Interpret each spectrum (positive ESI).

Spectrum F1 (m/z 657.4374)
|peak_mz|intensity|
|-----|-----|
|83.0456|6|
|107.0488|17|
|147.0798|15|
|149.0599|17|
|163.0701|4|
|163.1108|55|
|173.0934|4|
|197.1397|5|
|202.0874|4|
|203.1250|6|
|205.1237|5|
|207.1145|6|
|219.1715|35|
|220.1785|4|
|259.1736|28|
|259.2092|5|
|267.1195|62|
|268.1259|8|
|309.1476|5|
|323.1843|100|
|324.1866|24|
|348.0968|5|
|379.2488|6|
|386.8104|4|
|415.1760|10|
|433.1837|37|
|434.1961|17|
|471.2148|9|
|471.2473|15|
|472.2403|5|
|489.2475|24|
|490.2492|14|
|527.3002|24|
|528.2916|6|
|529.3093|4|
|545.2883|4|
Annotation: [M+H]+ of C39H60O8; best candidate, uncertain: CC(C)(C)c1cc(CCC(=O)OCC(CO)(CO)COC(=O)CCc2cc(C(C)(C)C)c(O)c(C(C)(C)C)c2)cc(C(C)(C)C)c1O. Likely class: Benzene and substituted derivatives. It comes off at 385 s.
Candidates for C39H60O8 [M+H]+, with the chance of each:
  CC(C)(C)c1cc(CCC(=O)OCC(CO)(CO)COC(=O)CCc2cc(C(C)(C)C)c(O)c(C(C)(C)C)c2)cc(C(C)(C)C)c1O: 0.60
  CC(C)(C)c1cc(CCC(=O)OCC(C)(COC(=O)CCc2cc(C(C)(C)C)c(O)c(C(C)(C)C)c2)C(O)O)cc(C(C)(C)C)c1O: 0.07
  other: 0.33
Peak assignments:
  107.0488: C7H7O+
  147.0798: C10H11O+
  149.0599: C9H9O2+
  163.1108: C11H15O+
  309.1476: C20H21O3+
  323.1843: C18H27O5+
  379.2488: C22H35O5+
  415.1760: C23H27O7+
  433.1837: C23H29O8+
  489.2475: C27H37O8+
  527.3002: C31H43O7+

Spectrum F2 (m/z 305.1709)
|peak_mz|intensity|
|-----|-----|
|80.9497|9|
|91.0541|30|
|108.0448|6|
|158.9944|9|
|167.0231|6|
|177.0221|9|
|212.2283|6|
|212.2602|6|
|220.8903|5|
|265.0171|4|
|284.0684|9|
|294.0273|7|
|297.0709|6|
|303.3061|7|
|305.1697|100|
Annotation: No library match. No formula scored well. Fragments with one fitting formula: 108.0448 C6H6NO+, 91.0541 C7H7+. It comes off at 259 s.

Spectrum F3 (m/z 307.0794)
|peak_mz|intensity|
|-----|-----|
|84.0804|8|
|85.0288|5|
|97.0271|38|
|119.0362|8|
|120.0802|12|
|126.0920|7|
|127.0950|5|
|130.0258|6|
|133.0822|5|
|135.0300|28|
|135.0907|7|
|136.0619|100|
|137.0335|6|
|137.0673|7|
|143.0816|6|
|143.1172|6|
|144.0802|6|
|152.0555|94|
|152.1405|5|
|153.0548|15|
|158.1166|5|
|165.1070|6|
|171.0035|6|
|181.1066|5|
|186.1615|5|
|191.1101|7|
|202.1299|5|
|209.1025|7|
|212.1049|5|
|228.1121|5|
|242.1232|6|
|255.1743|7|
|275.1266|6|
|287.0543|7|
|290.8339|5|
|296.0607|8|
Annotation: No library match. No formula scored well. Fragments with one fitting formula: 153.0548 C8H9O3+, 144.0802 C10H10N+, 126.0920 C7H12NO+, 85.0288 C4H5O2+, 84.0804 C5H10N+. It comes off at 32 s.

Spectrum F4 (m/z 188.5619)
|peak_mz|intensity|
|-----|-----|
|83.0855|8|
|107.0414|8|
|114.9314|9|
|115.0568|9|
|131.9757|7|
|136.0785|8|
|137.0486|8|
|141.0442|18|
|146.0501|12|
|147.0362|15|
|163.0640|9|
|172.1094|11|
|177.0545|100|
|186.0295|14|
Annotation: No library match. No formula scored well. It comes off at 94 s.

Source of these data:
Organism listed for the study: Homo sapiens
Acquired on: maXis
Sample: method: C18 reverse phase, positive ESI, maXis Impact HD; medium: reinforced clostridial medium; material: culture supernatant; setting: anaerobic; extract: SPE, 100% methanol elution; strain: Propionibacterium acnes HL027PA1
Data set: HMP cultures full set
Keywords: bacteria, cultures, gut
MassIVE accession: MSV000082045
